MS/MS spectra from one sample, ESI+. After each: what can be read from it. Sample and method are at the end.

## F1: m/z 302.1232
peakList = [(140.0705,1.000,"C7H10NO2+"),(182.0811,0.559,"C9H12NO3+"),(95.0496,0.420,"C6H7O+"),(85.0290,0.390,"C4H5O2+"),(112.0760,0.379,"C6H10NO+"),(97.0289,0.303,"C5H5O2+"),(67.0550,0.276,"C5H7+"),(69.0343,0.146,"C4H5O+"),(206.0810,0.131,"C11H12NO3+"),(127.0391,0.103,"C6H7O3+")]
C13H20NO7+; most likely C13H19NO7 as [M+H]+. No structure assigned. Confidence 0.86. Energy setting: 27.5.
Structure candidates for C13H19NO7 [M+H]+, most likely first: CCC1=C(C)C(=O)N(C2OC(CO)C(O)C(O)C2O)C1=O, p=0.39 | other, p=0.61

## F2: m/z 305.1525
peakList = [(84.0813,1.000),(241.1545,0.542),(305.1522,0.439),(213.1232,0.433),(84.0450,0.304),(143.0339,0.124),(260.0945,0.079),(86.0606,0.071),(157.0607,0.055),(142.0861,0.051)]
Formula candidates: C13H25N2O4S+, score 0.48. Low-mass fragments fit 157.0607 C6H9N2O3+, 143.0339 C6H7O4+, 142.0861 C7H12NO2+, 86.0606 C4H8NO+, 84.0813 C5H10N+, 84.0450 C4H6NO+. Energy setting: 27.5.

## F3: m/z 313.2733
peakList = [(313.2735,1.000,"C19H37O3+ precursor"),(57.0707,0.479,"C4H9+"),(71.0863,0.306,"C5H11+"),(85.1018,0.184,"C6H13+"),(95.0860,0.171,"C7H11+"),(57.0344,0.166,"C3H5O+"),(298.1076,0.164),(81.0705,0.145,"C6H9+"),(83.0862,0.110,"C6H11+"),(69.0706,0.102,"C5H9+")]
Likely the lipid MG 16:0 (C19H38O4, [M+H-H2O]+). Confidence 0.82. Energy setting: 27.5.

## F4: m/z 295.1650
peakList = [(207.0651,1.000,"C11H11O4+"),(175.0389,0.521),(147.0440,0.322,"C9H7O2+"),(119.0493,0.304,"C8H7O+"),(295.1653,0.286,"C15H23N2O4+ precursor"),(91.0547,0.166,"C7H7+"),(72.0815,0.095,"C4H10N+"),(89.1078,0.055,"C4H13N2+"),(278.1378,0.048),(136.0615,0.024)]
[M+H]+ of C15H22N2O4; best candidate, uncertain: Sinapoylputrescine, COc1cc(C=CC(=O)NCCCCN)cc(OC)c1O. Confidence 0.68. Energy setting: 27.5.
Structure candidates for C15H22N2O4 [M+H]+, most likely first: Sinapoylputrescine, COc1cc(C=CC(=O)NCCCCN)cc(OC)c1O, p=0.68 | other, p=0.32

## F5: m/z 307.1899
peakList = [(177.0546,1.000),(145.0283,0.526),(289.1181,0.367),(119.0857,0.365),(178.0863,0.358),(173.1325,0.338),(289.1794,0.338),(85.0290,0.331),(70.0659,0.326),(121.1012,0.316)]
Neutral losses: H2O to 289.1794. Low-mass fragments fit 173.1325 C13H17+, 121.1012 C9H13+, 119.0857 C9H11+, 85.0290 C4H5O2+. Energy setting: 27.5.

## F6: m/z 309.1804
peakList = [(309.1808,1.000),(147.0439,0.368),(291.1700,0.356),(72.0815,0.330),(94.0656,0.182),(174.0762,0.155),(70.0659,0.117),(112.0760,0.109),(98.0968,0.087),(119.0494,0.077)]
Neutral losses: H2O to 291.1700. Low-mass fragments fit 174.0762 C7H12NO4+, 112.0760 C6H10NO+, 98.0968 C6H12N+, 94.0656 C6H8N+. Energy setting: 27.5.

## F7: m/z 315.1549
peakList = [(72.0815,1.000,"C4H10N+"),(98.0605,0.411,"C5H8NO+"),(70.0659,0.354,"C4H8N+"),(115.0869,0.279,"C5H11N2O+"),(133.0286,0.202,"C8H5O2+"),(55.0551,0.185,"C4H7+"),(177.0549,0.159),(147.0440,0.144,"C9H7O2+"),(89.1078,0.142,"C4H13N2+"),(127.0869,0.129,"C6H11N2O+")]
Ion formula probably C14H23N2O6+. The call may need more than this one scan. Confidence 0.75. Energy setting: 27.5.
Structure candidates for C14H22N2O6 [M+H]+, most likely first: CC(C)C(NC(=O)C1CCCN1C(=O)CCC(=O)O)C(=O)O (in silico), p=0.15 | other, p=0.85

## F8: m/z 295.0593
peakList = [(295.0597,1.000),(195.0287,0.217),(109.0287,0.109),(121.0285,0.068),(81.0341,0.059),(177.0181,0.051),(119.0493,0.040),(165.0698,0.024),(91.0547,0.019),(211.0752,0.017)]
Formula candidates: C17H11O5+, score 0.55; C9H15N2O7S+, score 0.32; C12H12ClN4O3+, score 0.12. Under C17H11O5+: peaks explained: 211.0752 C14H11O2+, 195.0287 C9H7O5+, 177.0181 C9H5O4+, 165.0698 C13H9+, 121.0285 C7H5O2+, 109.0287 C6H5O2+, 81.0341 C5H5O+. Energy setting: 27.5.

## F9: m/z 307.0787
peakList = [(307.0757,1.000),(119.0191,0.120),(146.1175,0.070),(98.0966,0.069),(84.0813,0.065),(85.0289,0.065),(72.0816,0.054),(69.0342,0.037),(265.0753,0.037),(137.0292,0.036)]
Low-mass fragments fit 146.1175 C7H16NO2+, 98.0966 C6H12N+, 85.0289 C4H5O2+, 84.0813 C5H10N+, 69.0342 C4H5O+. Energy setting: 27.5.

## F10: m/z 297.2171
peakList = [(297.2169,1.000,"C16H29N2O3+ precursor"),(96.0812,0.063,"C6H10N+"),(124.0759,0.061,"C7H10NO+"),(110.0967,0.060,"C7H12N+"),(124.1122,0.054,"C8H14N+"),(84.0814,0.050,"C5H10N+"),(128.0707,0.050,"C6H10NO2+"),(72.0815,0.039,"C4H10N+"),(204.1386,0.039,"C13H18NO+"),(98.0968,0.038,"C6H12N+")]
Ion formula probably C16H29N2O3+. Confidence 0.59. Energy setting: 27.5.

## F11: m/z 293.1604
peakList = [(163.0389,1.000,"C9H7O3+"),(293.1598,0.702,"C14H21N4O3+ precursor"),(114.1028,0.283,"C5H12N3+"),(72.0815,0.251,"C4H10N+"),(135.0441,0.140,"C8H7O2+"),(145.0284,0.139,"C9H5O2+"),(147.0439,0.137,"C9H7O2+"),(131.1292,0.084,"C5H15N4+"),(276.1337,0.072,"C14H18N3O3+"),(234.1126,0.066,"C13H16NO3+")]
[M+H]+ of C14H20N4O3; best candidate, uncertain: Caffeoylagmatine, NC(N)=NCCCCNC(=O)C=Cc1ccc(O)c(O)c1. Class: Cinnamic acids and derivatives. Confidence 0.51. Energy setting: 27.5.
Structure candidates for C14H20N4O3 [M+H]+, most likely first: Caffeoylagmatine, NC(N)=NCCCCNC(=O)C=Cc1ccc(O)c(O)c1, p=0.51 | NCCCCN=C(N)NC(=O)C=Cc1ccc(O)c(O)c1, p=0.04 | other, p=0.45

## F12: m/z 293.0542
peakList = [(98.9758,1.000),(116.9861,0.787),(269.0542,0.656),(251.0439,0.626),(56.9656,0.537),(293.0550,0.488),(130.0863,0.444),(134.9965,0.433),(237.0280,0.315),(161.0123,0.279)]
Likely calcium adduct ion: CaC9H17O8+. Confidence 0.84. Energy setting: 27.5.

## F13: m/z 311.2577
peakList = [(311.2579,1.000,"C19H35O3+ precursor"),(69.0706,0.428,"C5H9+"),(83.0861,0.391,"C6H11+"),(55.0551,0.369,"C4H7+"),(97.1016,0.260,"C7H13+"),(57.0707,0.210,"C4H9+"),(57.0343,0.156,"C3H5O+"),(71.0863,0.124,"C5H11+"),(111.1172,0.082,"C8H15+"),(81.0705,0.077,"C6H9+")]
Tentatively the lipid MG 16:1 (C19H36O4, [M+H-H2O]+). Confidence 0.52. Energy setting: 27.5.

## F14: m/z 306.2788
peakList = [(306.2788,1.000,"C20H36NO+ precursor"),(98.0605,0.141,"C5H8NO+"),(67.0550,0.087,"C5H7+"),(69.0706,0.071,"C5H9+"),(81.0705,0.069,"C6H9+"),(55.0551,0.063,"C4H7+"),(95.0860,0.045,"C7H11+"),(137.0596,0.027),(79.0548,0.023,"C6H7+"),(83.0861,0.023,"C6H11+")]
C20H36NO+; most likely C20H35NO as [M+H]+. No structure assigned. Confidence 0.73. Energy setting: 27.5.
Structure candidates for C20H35NO [M+H]+, most likely first: 2-[(8Z,11Z)-heptadeca-8,11-dienyl]-4,5-dihydro-1,3-oxazole, CCCCCC=CCC=CCCCCCCCC1=NCCO1, p=0.49 | other, p=0.51

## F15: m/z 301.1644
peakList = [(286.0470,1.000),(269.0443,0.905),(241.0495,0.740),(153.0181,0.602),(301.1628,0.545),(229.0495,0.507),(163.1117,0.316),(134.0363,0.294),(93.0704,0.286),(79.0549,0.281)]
Low-mass fragments fit 163.1117 C11H15O+, 93.0704 C7H9+, 79.0549 C6H7+. Energy setting: 27.5.

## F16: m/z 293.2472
peakList = [(81.0705,1.000,"C6H9+"),(67.0550,0.921,"C5H7+"),(95.0860,0.761,"C7H11+"),(109.1015,0.383,"C8H13+"),(293.2472,0.252,"C19H33O2+ precursor"),(123.1170,0.214,"C9H15+"),(79.0549,0.130,"C6H7+"),(93.0704,0.115,"C7H9+"),(107.0859,0.099,"C8H11+"),(69.0706,0.098,"C5H9+")]
Tentatively the lipid FA 18:3 methyl ester (C19H32O2, [M+H]+). Confidence 0.59. Energy setting: 27.5.

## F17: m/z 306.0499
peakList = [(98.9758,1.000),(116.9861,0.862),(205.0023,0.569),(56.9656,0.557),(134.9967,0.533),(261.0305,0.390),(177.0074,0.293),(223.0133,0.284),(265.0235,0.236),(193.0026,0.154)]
Formula candidates: C7H18NO8P2+, score 0.29. Neutral losses: C5H7NO3 to 177.0074. Energy setting: 27.5.

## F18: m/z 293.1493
peakList = [(293.1494,1.000,"C15H21N2O4+ precursor"),(130.0862,0.143,"C6H12NO2+"),(275.1387,0.088,"C15H19N2O3+"),(112.0760,0.086,"C6H10NO+"),(98.9758,0.059),(116.9861,0.056),(56.9656,0.048),(269.0541,0.045),(134.9966,0.044),(227.1174,0.036,"C14H15N2O+")]
C15H21N2O4+; most likely C15H20N2O4 as [M+H]+. No structure assigned. Confidence 0.83. Energy setting: 27.5.

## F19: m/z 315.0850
peakList = [(315.0857,1.000,"C17H15O6+ precursor"),(300.0624,0.401,"C16H12O6+•"),(229.0493,0.065,"C13H9O4+"),(257.0443,0.064,"C14H9O5+"),(243.0651,0.049,"C14H11O4+"),(285.0391,0.043,"C15H9O6+"),(299.0547,0.043,"C16H11O6+"),(282.0518,0.030),(271.0598,0.028,"C15H11O5+"),(283.0597,0.026,"C16H11O5+")]
Likely Jaranol, COc1cc(O)c2c(=O)c(OC)c(-c3ccc(O)cc3)oc2c1 or a close isomer (C17H14O6, [M+H]+). Confidence 0.78. Energy setting: 27.5.
Structure candidates for C17H14O6 [M+H]+, most likely first: Jaranol, COc1cc(O)c2c(=O)c(OC)c(-c3ccc(O)cc3)oc2c1, p=0.18 | 7,4'-Dihydroxy-3,6-dimethoxyflavone, COc1cc2c(=O)c(OC)c(-c3ccc(O)cc3)oc2cc1O, p=0.04 | Ermanin, COc1ccc(-c2oc3cc(O)cc(O)c3c(=O)c2OC)cc1, p=0.04 | COc1cc2oc(-c3ccc(O)cc3)c(OC)c(=O)c2cc1O (in silico), p=0.04 | other, p=0.70

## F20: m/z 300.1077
peakList = [(116.0708,1.000,"C5H10NO2+"),(147.0439,0.992,"C9H7O2+"),(72.0815,0.827,"C4H10N+"),(86.0970,0.772,"C5H12N+"),(70.0658,0.614,"C4H8N+"),(107.0494,0.343,"C7H7O+"),(157.1335,0.294),(282.0969,0.293,"C13H16NO6+"),(119.0493,0.237,"C8H7O+"),(219.0645,0.213,"C12H11O4+")]
Ion formula probably C13H18NO7+. Confidence 0.89. Energy setting: 27.5.

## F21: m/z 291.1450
peakList = [(263.1502,1.000,"C13H19N4O2+"),(291.1447,0.737,"C14H19N4O3+ precursor"),(133.0284,0.621,"C8H5O2+"),(204.1019,0.595,"C12H14NO2+"),(147.0440,0.413,"C9H7O2+"),(72.0815,0.297,"C4H10N+"),(134.0600,0.243,"C8H8NO+"),(246.1238,0.179,"C13H16N3O2+"),(203.1178,0.144,"C12H15N2O+"),(114.1029,0.131,"C5H12N3+")]
C14H19N4O3+; most likely C14H18N4O3 as [M+H]+. No structure assigned. Confidence 0.76. Energy setting: 27.5.

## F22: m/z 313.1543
peakList = [(296.1280,1.000,"C18H18NO3+"),(72.0815,0.771,"C4H10N+"),(313.1542,0.576,"C18H21N2O3+ precursor"),(254.0811,0.490,"C15H12NO3+"),(81.0341,0.249,"C5H5O+"),(226.0861,0.247,"C14H12NO2+"),(242.0812,0.209,"C14H12NO3+"),(107.0495,0.203,"C7H7O+"),(197.0597,0.098,"C13H9O2+"),(147.0441,0.087,"C9H7O2+")]
C18H21N2O3+; most likely C18H20N2O3 as [M+H]+. No structure assigned. Confidence 0.75. Energy setting: 27.5.

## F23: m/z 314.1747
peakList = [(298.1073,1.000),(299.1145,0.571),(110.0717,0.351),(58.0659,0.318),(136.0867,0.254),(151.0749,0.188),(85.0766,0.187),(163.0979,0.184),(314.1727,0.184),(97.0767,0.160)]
Low-mass fragments fit 163.0979 C8H11N4+, 136.0867 C7H10N3+, 110.0717 C5H8N3+, 97.0767 C5H9N2+, 85.0766 C4H9N2+. Energy setting: 27.5.

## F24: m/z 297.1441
peakList = [(72.0815,1.000,"C4H10N+"),(297.1439,0.331,"C14H21N2O5+ precursor"),(70.0658,0.324,"C4H8N+"),(137.0596,0.216,"C8H9O2+"),(98.0604,0.194,"C5H8NO+"),(177.0545,0.191,"C10H9O3+"),(147.0440,0.156,"C9H7O2+"),(127.0868,0.134,"C6H11N2O+"),(89.1078,0.133,"C4H13N2+"),(280.1178,0.133,"C14H18NO5+")]
C14H21N2O5+; most likely C14H20N2O5 as [M+H]+. No structure assigned. Confidence 0.77. Energy setting: 27.5.

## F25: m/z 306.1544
peakList = [(98.0968,1.000,"C6H12N+"),(306.1550,0.710,"C13H24NO7+ precursor"),(144.1018,0.566,"C7H14NO2+"),(187.0796,0.096),(85.0290,0.087,"C4H5O2+"),(70.0659,0.079,"C4H8N+"),(84.0814,0.073,"C5H10N+"),(114.0552,0.072,"C5H8NO2+"),(288.1271,0.069),(186.0759,0.052,"C8H12NO4+")]
C13H24NO7+; most likely C13H23NO7 as [M+H]+. No structure assigned. Confidence 0.77. Energy setting: 27.5.

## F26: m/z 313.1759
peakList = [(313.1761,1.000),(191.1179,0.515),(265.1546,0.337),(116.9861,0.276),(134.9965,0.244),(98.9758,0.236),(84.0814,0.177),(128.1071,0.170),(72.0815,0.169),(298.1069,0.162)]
Low-mass fragments fit 128.1071 C7H14NO+, 84.0814 C5H10N+. Energy setting: 27.5.

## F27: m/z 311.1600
peakList = [(311.1601,1.000,"C15H23N2O5+ precursor"),(195.1491,0.467,"C11H19N2O+"),(98.0968,0.248,"C6H12N+"),(72.0815,0.183,"C4H10N+"),(124.1122,0.179,"C8H14N+"),(269.1130,0.123,"C12H17N2O5+"),(70.0659,0.110,"C4H8N+"),(147.0439,0.074,"C9H7O2+"),(293.1497,0.073,"C15H21N2O4+"),(153.1019,0.070,"C8H13N2O+")]
C15H23N2O5+; most likely C15H22N2O5 as [M+H]+. No structure assigned. Confidence 0.74. Energy setting: 27.5.

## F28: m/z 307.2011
peakList = [(307.2015,1.000,"C17H27N2O3+ precursor"),(140.1069,0.975,"C8H14NO+"),(158.1176,0.312,"C8H16NO2+"),(72.0815,0.277,"C4H10N+"),(147.0440,0.178,"C9H7O2+"),(122.0966,0.176,"C8H12N+"),(70.0659,0.101,"C4H8N+"),(289.1909,0.082,"C17H25N2O2+"),(84.0814,0.066,"C5H10N+"),(208.1332,0.066,"C12H18NO2+")]
Ion formula probably C17H27N2O3+. Confidence 0.67. Energy setting: 27.5.

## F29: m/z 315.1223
peakList = [(297.0756,1.000),(123.0442,0.982,"C7H7O2+"),(179.0702,0.674,"C10H11O3+"),(149.0597,0.243,"C9H9O2+"),(151.0753,0.194,"C9H11O2+"),(315.1253,0.134,"C18H19O5+ precursor"),(283.0964,0.128,"C17H15O4+"),(123.0805,0.098,"C8H11O+"),(121.0649,0.079,"C8H9O+"),(81.0705,0.071,"C6H9+")]
C18H19O5+; most likely C18H18O5 as [M+H]+. No structure assigned. Confidence 0.92. Energy setting: 27.5.

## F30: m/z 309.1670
peakList = [(309.1668,1.000,"C15H26NaO5+ precursor"),(85.0290,0.171,"C4H5O2+"),(81.0705,0.142,"C6H9+"),(95.0860,0.109,"C7H11+"),(109.1015,0.071,"C8H13+"),(93.0704,0.068,"C7H9+"),(69.0706,0.061,"C5H9+"),(67.0550,0.056,"C5H7+"),(55.0551,0.055,"C4H7+"),(147.0441,0.054,"C9H7O2+")]
Ion formula probably C15H26NaO5+. Confidence 0.57. Energy setting: 27.5.

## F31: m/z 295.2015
peakList = [(295.2012,1.000,"C16H27N2O3+ precursor"),(253.1546,0.364,"C13H21N2O3+"),(124.1122,0.315,"C8H14N+"),(150.1277,0.215,"C10H16N+"),(98.0969,0.184,"C6H12N+"),(147.0439,0.118,"C9H7O2+"),(72.0815,0.107,"C4H10N+"),(129.0547,0.098,"C6H9O3+"),(263.1753,0.096,"C15H23N2O2+"),(152.0707,0.060,"C8H10NO2+")]
C16H27N2O3+; most likely C16H26N2O3 as [M+H]+. No structure assigned. Confidence 0.83. Energy setting: 27.5.

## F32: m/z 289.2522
peakList = [(127.0390,1.000),(289.2523,0.575,"C20H33O+ precursor"),(81.0705,0.367,"C6H9+"),(95.0860,0.334,"C7H11+"),(109.1015,0.208,"C8H13+"),(107.0859,0.198,"C8H11+"),(93.0704,0.193,"C7H9+"),(119.0857,0.172,"C9H11+"),(105.0702,0.169,"C8H9+"),(147.1167,0.150,"C11H15+")]
The ion is C20H33O+. Confidence 1.00. Energy setting: 27.5.

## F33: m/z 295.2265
peakList = [(179.1430,1.000,"C12H19O+"),(277.2160,0.934,"C18H29O2+"),(67.0550,0.861,"C5H7+"),(81.0705,0.770,"C6H9+"),(93.0704,0.720,"C7H9+"),(79.0548,0.583,"C6H7+"),(109.1014,0.530,"C8H13+"),(107.0859,0.499,"C8H11+"),(135.1168,0.474,"C10H15+"),(95.0860,0.462,"C7H11+")]
Tentatively the lipid FA 18:3;O (C18H30O3, [M+H]+). Confidence 0.54. Energy setting: 27.5.

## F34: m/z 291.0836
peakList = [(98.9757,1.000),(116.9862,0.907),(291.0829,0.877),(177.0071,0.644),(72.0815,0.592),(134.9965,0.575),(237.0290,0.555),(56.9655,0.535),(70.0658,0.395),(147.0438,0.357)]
Unassigned. Energy setting: 27.5.

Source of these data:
Study organism: Ormosia hosiei
MS platform: Q Exactive
Title: Reference metabolome of Ormosia hosiei, several tissues, redundant spectra removed
